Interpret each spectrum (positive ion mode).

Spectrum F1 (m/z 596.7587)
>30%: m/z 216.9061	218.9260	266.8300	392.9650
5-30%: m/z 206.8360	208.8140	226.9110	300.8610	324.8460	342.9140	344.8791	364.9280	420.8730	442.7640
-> Likely inorganic or metal-containing ion. Retention time: 8.4 min.

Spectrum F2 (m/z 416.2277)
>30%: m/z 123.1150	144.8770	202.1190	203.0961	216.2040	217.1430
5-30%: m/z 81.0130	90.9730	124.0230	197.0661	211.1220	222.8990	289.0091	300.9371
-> Ion formula C20H34NO8+; adduct and structure open. This scan alone may not settle the call. Much of the strong signal is not assigned to this ion. Retention time: 8.2 min.

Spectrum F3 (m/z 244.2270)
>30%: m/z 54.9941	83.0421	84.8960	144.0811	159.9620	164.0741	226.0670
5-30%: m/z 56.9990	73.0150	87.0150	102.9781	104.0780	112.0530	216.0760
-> Best ion formula, uncertain: C14H30NO2+. Much of the strong signal is not assigned to this ion. Retention time: 8.6 min.

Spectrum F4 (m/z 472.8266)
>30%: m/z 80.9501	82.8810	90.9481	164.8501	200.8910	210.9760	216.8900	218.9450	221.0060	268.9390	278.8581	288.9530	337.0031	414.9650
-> Likely inorganic or metal-containing ion. Retention time: 8.3 min.

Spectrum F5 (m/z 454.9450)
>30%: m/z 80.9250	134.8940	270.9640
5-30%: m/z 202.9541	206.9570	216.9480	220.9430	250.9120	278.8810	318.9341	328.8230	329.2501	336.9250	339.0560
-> Likely inorganic or metal-containing ion. Retention time: 8.5 min.

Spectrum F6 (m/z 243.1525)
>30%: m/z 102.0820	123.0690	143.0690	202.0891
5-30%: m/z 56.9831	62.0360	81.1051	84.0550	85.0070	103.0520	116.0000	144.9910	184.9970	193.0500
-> No confident match or formula. Retention time: 8.3 min.

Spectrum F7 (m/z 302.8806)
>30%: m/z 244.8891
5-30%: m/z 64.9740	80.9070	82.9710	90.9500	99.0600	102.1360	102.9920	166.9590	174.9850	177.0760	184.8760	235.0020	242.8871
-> Likely inorganic or metal-containing ion. Retention time: 8.2 min.

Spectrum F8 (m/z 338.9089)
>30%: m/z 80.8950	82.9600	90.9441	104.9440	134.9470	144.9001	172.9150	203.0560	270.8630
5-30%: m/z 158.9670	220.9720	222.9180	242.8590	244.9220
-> Likely inorganic or metal-containing ion. Retention time: 8.5 min.

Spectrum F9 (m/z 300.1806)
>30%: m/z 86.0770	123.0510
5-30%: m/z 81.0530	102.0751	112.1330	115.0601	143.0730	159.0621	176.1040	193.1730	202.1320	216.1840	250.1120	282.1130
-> Best ion formula, uncertain: C15H26NO5+. Much of the strong signal is not assigned to this ion. Retention time: 8.2 min.

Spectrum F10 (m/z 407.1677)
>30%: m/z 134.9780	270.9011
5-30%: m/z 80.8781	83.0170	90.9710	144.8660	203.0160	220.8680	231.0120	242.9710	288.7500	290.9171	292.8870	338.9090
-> Best ion formula, uncertain: C19H28NaO8+. Much of the strong signal is not assigned to this ion. Retention time: 8.3 min.

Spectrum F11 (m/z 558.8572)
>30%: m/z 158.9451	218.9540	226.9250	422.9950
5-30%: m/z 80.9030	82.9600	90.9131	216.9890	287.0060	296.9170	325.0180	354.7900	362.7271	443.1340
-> Likely inorganic or metal-containing ion. Retention time: 8.3 min.

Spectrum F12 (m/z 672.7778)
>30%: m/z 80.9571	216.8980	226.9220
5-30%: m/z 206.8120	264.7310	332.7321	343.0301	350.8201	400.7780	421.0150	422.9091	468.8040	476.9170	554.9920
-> Likely inorganic or metal-containing ion. Retention time: 8.3 min.

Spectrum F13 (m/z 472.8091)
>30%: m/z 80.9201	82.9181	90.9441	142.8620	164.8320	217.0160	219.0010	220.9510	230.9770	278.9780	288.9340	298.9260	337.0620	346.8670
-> Likely inorganic or metal-containing ion. Retention time: 8.5 min.

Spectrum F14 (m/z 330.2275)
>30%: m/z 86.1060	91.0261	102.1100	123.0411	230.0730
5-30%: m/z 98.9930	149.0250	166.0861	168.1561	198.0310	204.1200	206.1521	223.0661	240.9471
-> Best ion formula, uncertain: C17H32NO5+. Much of the strong signal is not assigned to this ion. Retention time: 8.5 min.

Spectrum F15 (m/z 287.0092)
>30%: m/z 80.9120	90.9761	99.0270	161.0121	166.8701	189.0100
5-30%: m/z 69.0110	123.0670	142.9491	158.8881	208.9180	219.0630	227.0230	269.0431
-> Not annotated. Retention time: 8.4 min.

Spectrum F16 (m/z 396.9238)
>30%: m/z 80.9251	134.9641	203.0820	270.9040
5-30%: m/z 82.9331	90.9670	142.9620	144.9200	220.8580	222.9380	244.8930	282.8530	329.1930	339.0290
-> Likely inorganic or metal-containing ion. Retention time: 8.4 min.

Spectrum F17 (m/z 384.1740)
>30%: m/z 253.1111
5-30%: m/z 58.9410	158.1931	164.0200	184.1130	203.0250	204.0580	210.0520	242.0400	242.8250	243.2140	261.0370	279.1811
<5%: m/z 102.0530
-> Best ion formula, uncertain: C21H26N3O2S+. Retention time: 8.2 min.

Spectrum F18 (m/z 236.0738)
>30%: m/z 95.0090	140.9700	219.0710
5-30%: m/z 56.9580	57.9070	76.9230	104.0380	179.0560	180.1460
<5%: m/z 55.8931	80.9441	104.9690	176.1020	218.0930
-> Ion C12H14NO2S+, likely [M+H]+ of C12H13NO2S; structure open. Retention time: 8.2 min.

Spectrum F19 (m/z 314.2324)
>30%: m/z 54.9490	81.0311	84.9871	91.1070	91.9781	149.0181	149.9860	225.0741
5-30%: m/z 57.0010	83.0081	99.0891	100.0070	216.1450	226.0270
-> Best ion formula, uncertain: C17H32NO4+. This scan alone may not settle the call. Much of the strong signal is not assigned to this ion. Retention time: 8.4 min.

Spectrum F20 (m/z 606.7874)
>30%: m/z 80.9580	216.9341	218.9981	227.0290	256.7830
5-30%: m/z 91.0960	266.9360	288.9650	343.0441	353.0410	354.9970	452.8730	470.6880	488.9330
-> Likely inorganic or metal-containing ion. Retention time: 8.6 min.

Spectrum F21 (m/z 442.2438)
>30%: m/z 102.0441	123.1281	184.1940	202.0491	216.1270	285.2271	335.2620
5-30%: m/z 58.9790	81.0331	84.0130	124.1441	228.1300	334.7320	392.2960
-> Best ion formula, uncertain: C22H36NO8+. This ion alone may not settle the call. Much of the strong signal is not assigned to this ion. Retention time: 8.3 min.

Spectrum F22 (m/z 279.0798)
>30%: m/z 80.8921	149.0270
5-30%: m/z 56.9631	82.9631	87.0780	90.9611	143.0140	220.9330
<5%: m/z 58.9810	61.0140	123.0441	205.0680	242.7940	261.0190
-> Best ion formula, uncertain: C13H15N2O3S+. Retention time: 8.5 min.
Peak formulas, by exact mass: 149.0270 C5H9O3S+

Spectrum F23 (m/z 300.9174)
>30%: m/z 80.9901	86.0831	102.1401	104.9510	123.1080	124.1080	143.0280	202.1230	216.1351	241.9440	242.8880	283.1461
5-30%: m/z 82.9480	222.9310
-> Not annotated. Retention time: 8.5 min.

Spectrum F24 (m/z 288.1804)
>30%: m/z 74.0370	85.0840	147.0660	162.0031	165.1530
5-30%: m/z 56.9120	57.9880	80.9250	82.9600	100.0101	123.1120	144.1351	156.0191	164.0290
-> Not annotated. Retention time: 8.2 min.

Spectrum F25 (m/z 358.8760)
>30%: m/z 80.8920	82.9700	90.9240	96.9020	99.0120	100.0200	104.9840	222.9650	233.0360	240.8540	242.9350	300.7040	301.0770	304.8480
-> Likely inorganic or metal-containing ion. Retention time: 8.2 min.

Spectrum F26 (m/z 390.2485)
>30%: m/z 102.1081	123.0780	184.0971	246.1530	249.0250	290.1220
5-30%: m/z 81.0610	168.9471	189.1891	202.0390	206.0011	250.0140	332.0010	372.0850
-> Best ion formula, uncertain: C19H36NO7+. Retention time: 8.6 min.

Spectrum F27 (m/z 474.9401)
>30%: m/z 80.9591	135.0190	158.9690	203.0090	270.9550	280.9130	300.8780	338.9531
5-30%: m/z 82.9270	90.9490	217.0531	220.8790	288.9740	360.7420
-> Likely inorganic or metal-containing ion. Retention time: 8.3 min.

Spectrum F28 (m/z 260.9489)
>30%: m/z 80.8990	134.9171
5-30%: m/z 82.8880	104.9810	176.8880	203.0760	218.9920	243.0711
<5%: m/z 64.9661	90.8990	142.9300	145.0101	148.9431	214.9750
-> Likely inorganic or metal-containing ion. Retention time: 8.4 min.

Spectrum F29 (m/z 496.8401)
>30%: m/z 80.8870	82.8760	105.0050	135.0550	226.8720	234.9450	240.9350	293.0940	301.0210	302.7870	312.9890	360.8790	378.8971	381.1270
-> Likely inorganic or metal-containing ion. Retention time: 8.3 min.

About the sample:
Source: Homo sapiens
MS platform: Orbitrap Eclipse
Preparation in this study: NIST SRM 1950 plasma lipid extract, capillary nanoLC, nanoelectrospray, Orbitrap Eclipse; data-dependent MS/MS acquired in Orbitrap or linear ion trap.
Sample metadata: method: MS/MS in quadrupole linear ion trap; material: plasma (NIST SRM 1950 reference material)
Dataset: Maximizing MS/MS Acquisition for Lipidomics Using Capillary Separation and Orbitrap Tribrid Mass Spectrometer
